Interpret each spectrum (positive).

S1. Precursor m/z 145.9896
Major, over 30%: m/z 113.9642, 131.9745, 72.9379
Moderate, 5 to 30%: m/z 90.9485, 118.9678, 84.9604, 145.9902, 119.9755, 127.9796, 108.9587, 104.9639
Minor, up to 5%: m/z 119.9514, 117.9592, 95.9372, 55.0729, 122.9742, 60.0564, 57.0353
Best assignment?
Reads as inorganic or metal-containing ion. (p = 0.80).

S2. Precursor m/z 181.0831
Major, over 30%: m/z 123.0421 [C5H8NaO2+ loss of C3H6O], 181.0839 [C8H14NaO3+ (precursor)]
Moderate, 5 to 30%: m/z 84.9604, 159.0134, 123.0809 [C8H11O+ loss of H3NaO2], 149.0236, 121.1015, 158.0173, 163.0390, 55.9353
Minor, up to 5%: m/z 107.0862 [C8H11+ loss of H3NaO3], 163.1480, 56.9657, 115.9704, 121.0653, 69.0343, 158.8133, 54.9882, 81.9861, 56.0810
What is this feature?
Best ion formula, uncertain: C8H14NaO3+. (p = 0.87).
Possible structures for C8H14O3 [M+Na]+ (probability): 1-hydroxypropyl 2-methylbut-2-enoate, CC=C(C)C(=O)OC(O)CC, p=0.27; 4-hydroxy-4-methylheptane-2,6-dione, CC(=O)CC(C)(O)CC(C)=O, p=0.09; 1-hydroxypropyl 3-methylbut-2-enoate, CCC(O)OC(=O)C=C(C)C, p=0.07; 6-hydroxy-6-methylheptane-2,4-dione, CC(=O)CC(=O)CC(C)(C)O, p=0.06; none of these, p=0.51

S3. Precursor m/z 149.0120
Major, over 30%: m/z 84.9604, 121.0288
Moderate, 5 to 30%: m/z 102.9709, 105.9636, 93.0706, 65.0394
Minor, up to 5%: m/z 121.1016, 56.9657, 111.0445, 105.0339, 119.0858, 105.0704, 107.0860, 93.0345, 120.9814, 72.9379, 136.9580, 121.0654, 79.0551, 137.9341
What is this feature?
Losses from the precursor: C2H6O to 102.9709.

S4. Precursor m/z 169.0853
Major, over 30%: m/z 109.0653 [C7H9O+ loss of C2H4O2], 123.0809 [C8H11O+ loss of CH2O2], 81.0706 [C6H9+ loss of C3H4O3]
Moderate, 5 to 30%: m/z 169.0859 [C9H13O3+ (precursor)], 111.0447 [C6H7O2+ loss of C3H6O], 127.0758 [C7H11O2+ loss of C2H2O], 130.9824, 141.0914 [C8H13O2+ loss of CO], 56.9657, 95.0862 [C7H11+ loss of C2H2O3], 116.9668, 84.9605, 159.0133, 154.9421, 79.0549 [C6H7+ loss of C3H6O3], 136.9315, 99.0811 [C6H11O+ loss of C3H2O2]
Minor, up to 5%: m/z 155.9753, 95.0500, 109.0293, 67.0550, 72.9839
Annotation?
Ion C9H13O3+, likely [M+H]+ of C9H12O3; structure open. (p = 0.89).
Possible structures for C9H12O3 [M+H]+ (probability): 3-methyl-2-(3-oxobutyl)-2H-furan-5-one, CC(=O)CCC1OC(=O)C=C1C, p=0.18; 3,5-dimethyl-5-(2-oxopropyl)furan-2-one, CC(=O)CC1(C)C=C(C)C(=O)O1, p=0.14; CC(=O)CCC1=C(C)COC1=O (in silico), p=0.07; CC(=O)CC1OC(=O)C(C)=C1C (in silico), p=0.03; none of these, p=0.58

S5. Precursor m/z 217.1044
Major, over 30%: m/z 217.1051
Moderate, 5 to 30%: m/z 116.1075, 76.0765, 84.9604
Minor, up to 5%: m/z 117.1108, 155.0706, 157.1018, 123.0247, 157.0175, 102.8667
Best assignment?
Small ions: 157.1018 C12H13+.

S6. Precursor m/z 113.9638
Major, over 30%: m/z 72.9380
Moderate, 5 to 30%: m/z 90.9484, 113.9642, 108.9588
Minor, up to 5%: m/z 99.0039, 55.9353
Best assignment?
Probably not a sample metabolite as such: iron adduct ion, FeC2H4NO+. (p = 0.96).

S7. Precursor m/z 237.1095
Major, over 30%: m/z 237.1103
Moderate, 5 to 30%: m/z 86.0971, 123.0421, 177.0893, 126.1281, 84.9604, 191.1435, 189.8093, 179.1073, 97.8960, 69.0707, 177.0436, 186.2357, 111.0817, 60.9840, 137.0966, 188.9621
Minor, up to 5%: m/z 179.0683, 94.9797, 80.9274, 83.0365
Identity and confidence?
Losses from the precursor: C2H4O2 to 177.0893. Small ions: 137.0966 C9H13O+, 69.0707 C5H9+.

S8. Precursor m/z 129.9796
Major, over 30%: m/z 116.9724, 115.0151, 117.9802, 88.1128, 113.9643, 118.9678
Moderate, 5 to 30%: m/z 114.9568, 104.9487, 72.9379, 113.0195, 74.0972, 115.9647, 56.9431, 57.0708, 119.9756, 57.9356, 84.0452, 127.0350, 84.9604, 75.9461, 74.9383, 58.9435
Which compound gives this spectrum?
Reads as inorganic or metal-containing ion. (p = 0.80).

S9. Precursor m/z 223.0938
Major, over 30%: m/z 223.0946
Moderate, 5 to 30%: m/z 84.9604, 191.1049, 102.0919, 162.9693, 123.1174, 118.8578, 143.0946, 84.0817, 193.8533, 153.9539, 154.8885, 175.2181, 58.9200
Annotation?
Small ions: 123.1174 C9H15+.

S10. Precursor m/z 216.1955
Major, over 30%: m/z 216.1962 [C12H26NO2+ (precursor)], 116.1075 [C6H14NO+]
Moderate, 5 to 30%: m/z 76.0764 [C3H10NO+], 84.9606, 202.0393, 157.0266, 121.0290, 192.9117, 202.9407
Minor, up to 5%: m/z 188.9253, 84.0817 [C5H10N+], 207.2055, 171.9035, 148.8675, 156.0144, 210.9221, 128.0327
Which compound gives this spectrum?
Best ion formula, uncertain: C12H26NO2+. The call may need more than this one scan. (p = 0.56).
Possible structures for C12H25NO2 [M+H]+ (probability): 1-(2-hydroxypropyl)-2,2,6,6-tetramethylpiperidin-4-ol, CC(O)CN1C(C)(C)CC(O)CC1(C)C, p=0.25; none of these, p=0.75

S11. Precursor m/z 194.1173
Major, over 30%: m/z 194.1180 [C11H16NO2+ (precursor)], 135.0444 [C8H7O2+ loss of C3H9N], 84.9605
Moderate, 5 to 30%: m/z 58.0660 [C3H8N+], 102.9709
Minor, up to 5%: m/z 188.9252, 180.9849, 162.9742, 170.9142, 149.0599, 110.9748, 150.8645, 134.1287, 76.9021
What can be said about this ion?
[M]+ of C11H16NO2; best candidate, uncertain: (4-carboxyphenyl)methyl-trimethylazanium, C[N+](C)(C)Cc1ccc(C(=O)O)cc1. (p = 0.52).
Possible structures for C11H16NO2 [M]+ (probability): (4-carboxyphenyl)methyl-trimethylazanium, C[N+](C)(C)Cc1ccc(C(=O)O)cc1, p=0.52; (3-carboxyphenyl)methyl-trimethylazanium, C[N+](C)(C)Cc1cccc(C(=O)O)c1, p=0.05; none of these, p=0.43

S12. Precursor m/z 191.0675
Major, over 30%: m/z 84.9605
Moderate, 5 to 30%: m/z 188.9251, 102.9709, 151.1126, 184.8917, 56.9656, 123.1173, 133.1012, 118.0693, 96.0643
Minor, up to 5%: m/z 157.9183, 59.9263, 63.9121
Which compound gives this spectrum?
Unassigned.

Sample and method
MS platform: Q Exactive
Run details: run type: standard; material: chemical standards for GNPS library
Data set: MSMS-Chooser - GNPS00007
